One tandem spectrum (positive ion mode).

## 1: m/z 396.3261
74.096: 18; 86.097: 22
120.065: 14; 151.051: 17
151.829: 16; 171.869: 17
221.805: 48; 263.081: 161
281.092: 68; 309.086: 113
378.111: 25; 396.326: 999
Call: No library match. Formula: undetermined. Fragments with one fitting formula: 120.065 C4H10NO3+, 86.097 C5H12N+, 74.096 C4H12N+. It comes off at 3.7 min.

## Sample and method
The study covers: Botrytis cinerea, Bacillus subtilis
MS platform: Q Exactive HF
Method: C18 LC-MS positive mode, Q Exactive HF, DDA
Data set: Botrytis-Bacillus - Interaction
MassIVE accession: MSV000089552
